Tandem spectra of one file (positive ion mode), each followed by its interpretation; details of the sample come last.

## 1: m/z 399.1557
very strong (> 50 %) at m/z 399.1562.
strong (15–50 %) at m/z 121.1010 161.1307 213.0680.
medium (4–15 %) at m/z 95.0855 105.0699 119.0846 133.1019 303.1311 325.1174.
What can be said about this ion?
Ion formula probably C21H28KO5+. Retention time: 4.0 min.
Assigned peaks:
- 95.0855 C7H11+
- 105.0699 C8H9+
- 119.0846 C9H11+
- 121.1010 C9H13+
- 213.0680 C12H14KO+ (C9H14O4 lost)
- 399.1562 precursor

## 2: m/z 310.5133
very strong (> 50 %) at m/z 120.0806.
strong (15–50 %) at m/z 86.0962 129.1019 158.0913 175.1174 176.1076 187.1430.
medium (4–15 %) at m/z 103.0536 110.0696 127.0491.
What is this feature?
Fragments with one fitting formula: 103.0536 C8H7+, 86.0962 C5H12N+. Retention time: 2.8 min.

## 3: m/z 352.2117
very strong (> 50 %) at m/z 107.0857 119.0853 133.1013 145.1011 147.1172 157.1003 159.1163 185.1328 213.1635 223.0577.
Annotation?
Ion formula probably C19H30NO5+. Retention time: 4.8 min.
Assigned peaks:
- 107.0857 C8H11+
- 119.0853 C9H11+
- 133.1013 C10H13+
- 145.1011 C11H13+
- 147.1172 C11H15+
- 157.1003 C12H13+ (C7H17NO5 lost)
- 159.1163 C12H15+ (C7H15NO5 lost)
- 185.1328 C14H17+ (C5H13NO5 lost)
- 213.1635 C16H21+ (C3H9NO5 lost)

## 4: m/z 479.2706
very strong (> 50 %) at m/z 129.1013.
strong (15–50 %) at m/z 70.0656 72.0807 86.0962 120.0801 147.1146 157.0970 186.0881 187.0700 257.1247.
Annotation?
Fragments with one fitting formula: 157.0970 C7H13N2O2+, 120.0801 C8H10N+, 86.0962 C5H12N+, 72.0807 C4H10N+, 70.0656 C4H8N+. Retention time: 3.2 min.

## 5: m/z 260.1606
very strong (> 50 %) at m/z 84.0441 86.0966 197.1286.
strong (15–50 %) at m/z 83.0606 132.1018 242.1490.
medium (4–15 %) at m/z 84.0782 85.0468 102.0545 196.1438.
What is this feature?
[M+H]+ of C11H21N3O4; a weak lead is Gln-Leu, CC(C)CC(NC(=O)C(N)CCC(N)=O)C(=O)O or something close to it. Likely class: Carboxylic acids and derivatives. Retention time: 0.7 min.
Candidates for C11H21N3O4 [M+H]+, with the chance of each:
- Gln-Leu, CC(C)CC(NC(=O)C(N)CCC(N)=O)C(=O)O, p=54%
- Gln-Ile, CCC(C)C(NC(=O)C(N)CCC(N)=O)C(=O)O, p=5%
- something else, p=41%
Assigned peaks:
- 83.0606 C4H7N2+ (C7H15NO4 lost)
- 84.0441 C4H6NO+ (C7H16N2O3 lost)
- 86.0966 C5H12N+ (C6H10N2O4 lost)
- 102.0545 C4H8NO2+ (C7H14N2O2 lost)
- 132.1018 C6H14NO2+ (C5H8N2O2 lost)
- 196.1438 C10H18N3O+ (CH2O2 + H2O lost)
- 197.1286 C10H17N2O2+ (CH5NO2 lost)
- 242.1490 C11H20N3O3+ (H2O lost)

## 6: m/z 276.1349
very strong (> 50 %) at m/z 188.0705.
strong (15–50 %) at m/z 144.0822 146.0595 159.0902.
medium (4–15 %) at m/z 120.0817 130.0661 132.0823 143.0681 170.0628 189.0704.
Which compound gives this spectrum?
[M+H]+ of C14H17N3O3; a weak lead is Alanyl-tryptophan, CC(N)C(=O)NC(Cc1c[nH]c2ccccc12)C(=O)O or something close to it. Likely class: Carboxylic acids and derivatives. Retention time: 2.2 min.
Candidates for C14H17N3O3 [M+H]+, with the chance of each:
- Alanyl-tryptophan, CC(N)C(=O)NC(Cc1c[nH]c2ccccc12)C(=O)O, p=51%
- something else, p=49%
Assigned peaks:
- 146.0595 C9H8NO+ (C5H10N2O2 lost)
- 159.0902 C10H11N2+ (C4H7NO3 lost)
- 188.0705 C11H10NO2+ (C3H8N2O lost)

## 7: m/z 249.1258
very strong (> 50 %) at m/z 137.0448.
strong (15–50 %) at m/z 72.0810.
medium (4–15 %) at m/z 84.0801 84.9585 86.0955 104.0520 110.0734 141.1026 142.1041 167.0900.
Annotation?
Fragments with one fitting formula: 141.1026 C7H13N2O+, 86.0955 C5H12N+, 84.0801 C5H10N+, 72.0810 C4H10N+. Retention time: 0.7 min.

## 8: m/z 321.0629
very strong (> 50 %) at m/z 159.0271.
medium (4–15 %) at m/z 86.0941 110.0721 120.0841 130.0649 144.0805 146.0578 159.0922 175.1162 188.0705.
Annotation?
[M+Na]+ of C11H14N4O4S; a weak lead is 5'-Methylthioinosine, CSCC1OC(n2cnc3c(=O)[nH]cnc32)C(O)C1O or something close to it. Retention time: 2.0 min.
Candidates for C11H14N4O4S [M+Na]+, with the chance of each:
- 5'-Methylthioinosine, CSCC1OC(n2cnc3c(=O)[nH]cnc32)C(O)C1O, p=10%
- something else, p=90%
Assigned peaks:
- 130.0649 C9H8N+ (C2H6N3NaO4S lost)
- 144.0805 C10H10N+ (CH4N3NaO4S lost)
- 146.0578 C7H9NNaO+ (C4H5N3O3S lost)
- 159.0271 C5H4N4NaO+ (C6H10O3S lost)

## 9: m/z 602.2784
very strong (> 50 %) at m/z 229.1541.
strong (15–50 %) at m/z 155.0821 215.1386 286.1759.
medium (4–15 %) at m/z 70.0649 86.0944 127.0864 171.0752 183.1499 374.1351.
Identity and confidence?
C24H40N7O11+; most likely C24H39N7O11 as [M+H]+. No structure assigned. This scan alone may not settle the call. Retention time: 2.6 min.
Assigned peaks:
- 70.0649 C4H8N+
- 127.0864 C6H11N2O+
- 171.0752 C7H11N2O3+
- 215.1386 C10H19N2O3+
- 229.1541 C11H21N2O3+

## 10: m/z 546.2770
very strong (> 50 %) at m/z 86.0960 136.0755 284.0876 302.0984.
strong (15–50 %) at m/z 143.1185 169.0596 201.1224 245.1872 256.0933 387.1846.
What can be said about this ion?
Ion formula probably C23H40N5O10+. Retention time: 3.2 min.
Assigned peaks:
- 86.0960 C5H12N+
- 136.0755 C8H10NO+
- 169.0596 C7H9N2O3+
- 201.1224 C9H17N2O3+
- 245.1872 C15H23N3+•
- 284.0876 C11H14N3O6+
- 302.0984 C11H16N3O7+
- 387.1846 C16H27N4O7+ (C7H13NO3 lost)

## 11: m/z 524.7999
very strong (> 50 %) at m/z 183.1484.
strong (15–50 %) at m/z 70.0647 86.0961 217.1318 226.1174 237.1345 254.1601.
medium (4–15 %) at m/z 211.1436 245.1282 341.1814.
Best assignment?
Fragments with one fitting formula: 86.0961 C5H12N+, 70.0647 C4H8N+. Retention time: 3.4 min.

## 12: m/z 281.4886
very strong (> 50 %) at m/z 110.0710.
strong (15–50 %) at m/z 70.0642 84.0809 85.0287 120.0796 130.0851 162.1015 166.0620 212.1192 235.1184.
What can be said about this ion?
Fragments with one fitting formula: 70.0642 C4H8N+. Retention time: 2.7 min.

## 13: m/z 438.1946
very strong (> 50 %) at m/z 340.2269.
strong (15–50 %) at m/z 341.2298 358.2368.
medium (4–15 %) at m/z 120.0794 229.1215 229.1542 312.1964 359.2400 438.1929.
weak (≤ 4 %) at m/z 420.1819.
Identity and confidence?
Ion formula probably C22H32NO6S+. Retention time: 3.5 min.
Assigned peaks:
- 229.1215 C15H17O2+
- 312.1964 C20H26NO2+ (C2H6O4S lost)
- 340.2269 C22H30NO2+ (H2O4S lost)
- 358.2368 C22H32NO3+ (SO3 lost)
- 438.1929 precursor

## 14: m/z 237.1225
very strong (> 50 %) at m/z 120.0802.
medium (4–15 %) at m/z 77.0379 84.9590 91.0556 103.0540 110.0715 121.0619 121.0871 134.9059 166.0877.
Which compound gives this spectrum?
Formula candidates: C12H17N2O3+, score 0.17. Fragments with one fitting formula: 120.0802 C8H10N+, 103.0540 C8H7+. Retention time: 1.2 min.

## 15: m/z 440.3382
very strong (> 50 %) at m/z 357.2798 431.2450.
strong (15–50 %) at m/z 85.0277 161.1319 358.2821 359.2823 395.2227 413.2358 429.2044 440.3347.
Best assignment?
Fragments with one fitting formula: 161.1319 C12H17+, 85.0277 C4H5O2+. Retention time: 6.0 min.

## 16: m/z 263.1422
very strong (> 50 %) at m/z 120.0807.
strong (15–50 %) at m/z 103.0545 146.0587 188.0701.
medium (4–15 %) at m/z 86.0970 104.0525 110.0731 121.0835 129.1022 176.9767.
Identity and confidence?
Formula candidates: C11H23N2O3S+, score 0.16. Fragments with one fitting formula: 129.1022 C6H13N2O+, 103.0545 C8H7+, 86.0970 C5H12N+. Retention time: 2.2 min.

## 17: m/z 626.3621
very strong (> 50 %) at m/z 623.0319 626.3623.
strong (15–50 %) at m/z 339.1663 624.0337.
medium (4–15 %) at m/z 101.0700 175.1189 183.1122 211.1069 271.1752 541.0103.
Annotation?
Fragments with one fitting formula: 101.0700 C4H9N2O+. Retention time: 3.0 min.

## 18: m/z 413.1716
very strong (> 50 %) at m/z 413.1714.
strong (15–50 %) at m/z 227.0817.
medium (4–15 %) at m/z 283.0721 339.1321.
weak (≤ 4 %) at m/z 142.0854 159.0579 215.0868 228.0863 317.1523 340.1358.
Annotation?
No confident match or formula. Retention time: 4.4 min.

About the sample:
Organism or sample type: Acinonyx jubatus
Mass spectrometer: maXis
Preparation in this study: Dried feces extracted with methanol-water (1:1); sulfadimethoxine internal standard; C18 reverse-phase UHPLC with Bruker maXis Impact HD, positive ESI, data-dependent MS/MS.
Treatment: original diet (Special Beef)
Material: feces
Health: unhealthy
Method: C18 positive ESI maXis
Title: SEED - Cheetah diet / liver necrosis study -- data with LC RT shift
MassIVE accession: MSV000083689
